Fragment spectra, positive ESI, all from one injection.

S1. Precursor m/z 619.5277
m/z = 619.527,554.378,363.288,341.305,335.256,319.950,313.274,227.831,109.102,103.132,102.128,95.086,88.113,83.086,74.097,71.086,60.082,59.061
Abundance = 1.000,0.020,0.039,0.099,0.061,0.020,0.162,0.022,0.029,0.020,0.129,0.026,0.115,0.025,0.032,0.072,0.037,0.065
C37H72NaO5+; most likely C37H72O5 as [M+Na]+. No structure assigned. Retention 1479 s. Energy setting: 30.

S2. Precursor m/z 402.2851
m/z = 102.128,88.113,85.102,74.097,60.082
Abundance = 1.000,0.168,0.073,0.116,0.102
label = C6H16N+,C5H14N+,C6H13+,C4H12N+,C3H10N+
Ion formula probably C21H40NO6+. Retention 1480 s. Energy setting: 30.

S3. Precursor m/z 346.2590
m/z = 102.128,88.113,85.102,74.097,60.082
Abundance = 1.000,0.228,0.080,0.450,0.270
label = C6H16N+,C5H14N+,C6H13+,C4H12N+,C3H10N+
Ion formula probably C18H36NO5+. Retention 1486 s. Energy setting: 30.

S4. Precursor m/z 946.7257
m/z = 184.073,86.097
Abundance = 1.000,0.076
label = C5H15NO4P+,C5H12N+
C56H101NO8P+; most likely C56H100NO8P as [M+H]+. No structure assigned. Retention 1483 s. Energy setting: 30.

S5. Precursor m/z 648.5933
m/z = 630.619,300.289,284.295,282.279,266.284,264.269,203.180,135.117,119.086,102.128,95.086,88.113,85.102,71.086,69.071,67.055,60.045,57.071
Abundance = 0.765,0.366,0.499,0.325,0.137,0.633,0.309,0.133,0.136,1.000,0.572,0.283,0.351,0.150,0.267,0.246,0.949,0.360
By mass alone: 135.117 C10H15+, 119.086 C9H11+, 102.128 C6H16N+, 95.086 C7H11+, 88.113 C5H14N+, 85.102 C6H13+, 71.086 C5H11+, 69.071 C5H9+. No confident formula. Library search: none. Retention 1442 s. Energy setting: 30.

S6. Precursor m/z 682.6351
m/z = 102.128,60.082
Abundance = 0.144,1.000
Ion formula probably C42H84NO5+. Retention 1470 s. Energy setting: 30.

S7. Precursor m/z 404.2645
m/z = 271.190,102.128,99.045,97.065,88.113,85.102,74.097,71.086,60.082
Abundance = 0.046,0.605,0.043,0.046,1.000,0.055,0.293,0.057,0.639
By mass alone: 102.128 C6H16N+, 88.113 C5H14N+, 85.102 C6H13+, 74.097 C4H12N+, 71.086 C5H11+. No confident formula. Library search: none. Retention 1457 s. Energy setting: 30.

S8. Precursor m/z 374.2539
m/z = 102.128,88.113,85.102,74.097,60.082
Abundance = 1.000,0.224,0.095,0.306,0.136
label = C6H16N+,C5H14N+,C6H13+,C4H12N+,C3H10N+
Ion formula probably C19H36NO6+. Retention 1473 s. Energy setting: 30.

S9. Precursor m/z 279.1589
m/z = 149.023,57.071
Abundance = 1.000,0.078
label = C8H5O3+ (loss of C8H18O),C4H9+
C16H23O4+; most likely C16H22O4 as [M+H]+. No structure assigned. Likely class: Benzene and substituted derivatives. Retention 1483 s. Energy setting: 30.
Structure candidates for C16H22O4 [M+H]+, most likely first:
  Dibutyl phthalate, CCCCOC(=O)c1ccccc1C(=O)OCCCC: 30%
  Diisobutyl phthalate, CC(C)COC(=O)c1ccccc1C(=O)OCC(C)C: 11%
  other: 59%

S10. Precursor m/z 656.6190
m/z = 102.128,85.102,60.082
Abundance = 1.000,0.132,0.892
By mass alone: 102.128 C6H16N+, 85.102 C6H13+. No confident formula. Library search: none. Retention 1461 s. Energy setting: 30.

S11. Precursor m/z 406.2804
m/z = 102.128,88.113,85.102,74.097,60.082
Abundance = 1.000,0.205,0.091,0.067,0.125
Candidate ion formulas, none certain: C20H40NO7+, score 0.88. Under C20H40NO7+: main product ions: 102.128 C6H16N+, 88.113 C5H14N+, 85.102 C6H13+, 74.097 C4H12N+, 60.082 C3H10N+. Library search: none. Retention 1489 s. Energy setting: 30.

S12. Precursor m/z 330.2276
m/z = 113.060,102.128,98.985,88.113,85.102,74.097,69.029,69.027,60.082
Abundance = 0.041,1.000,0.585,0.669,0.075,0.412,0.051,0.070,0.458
label = C6H9O2+,C6H16N+,-,C5H14N+,C6H13+,C4H12N+,-,-,C3H10N+
Ion formula probably C17H32NO5+. This ion alone may not settle the call. The spectrum may be mixed. Retention 1476 s. Energy setting: 30.

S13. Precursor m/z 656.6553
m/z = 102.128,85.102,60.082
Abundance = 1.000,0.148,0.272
label = -,C6H13+,-
Ion formula probably C41H86NO4+. Likely class: Glycerolipids. Retention 1464 s. Energy setting: 30.

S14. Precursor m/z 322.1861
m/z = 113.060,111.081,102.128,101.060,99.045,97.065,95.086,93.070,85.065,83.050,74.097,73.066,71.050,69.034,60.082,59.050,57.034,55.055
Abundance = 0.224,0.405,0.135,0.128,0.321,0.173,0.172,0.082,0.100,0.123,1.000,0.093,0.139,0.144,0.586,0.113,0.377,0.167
label = C6H9O2+,C7H11O+,-,C5H9O2+,C5H7O2+,C6H9O+,C7H11+,C7H9+,C5H9O+,C5H7O+,-,C4H9O+,C4H7O+,C4H5O+,-,C3H7O+,C3H5O+,C4H7+
Ion formula probably C14H28NO7+. Retention 1461 s. Energy setting: 30.

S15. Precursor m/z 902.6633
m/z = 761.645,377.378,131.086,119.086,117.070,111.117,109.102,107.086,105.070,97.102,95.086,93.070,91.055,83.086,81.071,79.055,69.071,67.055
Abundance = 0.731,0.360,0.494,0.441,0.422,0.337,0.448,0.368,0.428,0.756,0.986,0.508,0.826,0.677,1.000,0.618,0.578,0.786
label = C51H85O4+ (loss of C2H8NO4P),C26H49O+,C10H11+,C9H11+,C9H9+,C8H15+,C8H13+,C8H11+,C8H9+,C7H13+,C7H11+,C7H9+,C7H7+,C6H11+,C6H9+,C6H7+,C5H9+,C5H7+
Ion formula probably C53H93NO8P+. Retention 1473 s. Energy setting: 30.

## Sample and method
Source: Homo sapiens
Acquired on: Thermo Q Exactive Orbitrap
Preparation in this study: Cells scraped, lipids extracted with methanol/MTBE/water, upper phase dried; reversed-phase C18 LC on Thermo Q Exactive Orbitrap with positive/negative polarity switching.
Strain: MiaPaCa-2
Extract: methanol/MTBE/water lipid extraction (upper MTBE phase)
Material: pancreatic cancer cells
Sample: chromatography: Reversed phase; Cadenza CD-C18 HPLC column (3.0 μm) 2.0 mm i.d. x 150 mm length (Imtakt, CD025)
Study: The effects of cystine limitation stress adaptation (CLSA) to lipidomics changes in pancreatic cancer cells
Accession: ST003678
